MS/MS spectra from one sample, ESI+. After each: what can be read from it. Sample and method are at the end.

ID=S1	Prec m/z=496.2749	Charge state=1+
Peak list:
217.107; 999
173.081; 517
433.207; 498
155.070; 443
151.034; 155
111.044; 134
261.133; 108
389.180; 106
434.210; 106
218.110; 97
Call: Likely formula C22H38O11 ([M+NH4]+, ion C22H42NO11+). RT 198 s.

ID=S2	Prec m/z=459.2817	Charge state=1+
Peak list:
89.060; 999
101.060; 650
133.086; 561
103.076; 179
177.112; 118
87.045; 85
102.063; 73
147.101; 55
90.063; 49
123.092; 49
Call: [M+H]+ of C20H42O11; a weak lead is decaethylene glycol, OCCOCCOCCOCCOCCOCCOCCOCCOCCOCCO or something close to it. RT 199 s.
Chance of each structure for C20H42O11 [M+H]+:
- 28% decaethylene glycol, OCCOCCOCCOCCOCCOCCOCCOCCOCCOCCO
- 72% none of these

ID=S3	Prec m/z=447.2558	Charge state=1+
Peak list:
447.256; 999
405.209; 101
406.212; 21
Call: Likely formula C20H40O9 ([M+Na]+, ion C20H40NaO9+). Likely class: Organooxygen compounds. Another ion of the same compound would help confirm this. RT 200 s.

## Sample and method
Source: Homo sapiens
MS platform: Q Exactive
Preparation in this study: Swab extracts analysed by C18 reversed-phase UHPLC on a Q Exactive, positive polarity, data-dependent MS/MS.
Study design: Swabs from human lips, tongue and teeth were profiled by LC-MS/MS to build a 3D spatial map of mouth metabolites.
Method: C18 RP-UHPLC, Q Exactive, positive mode
Material: mouth swab
Study: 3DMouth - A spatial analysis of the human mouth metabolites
Keywords: Human, Swab, Mouth, Teeth
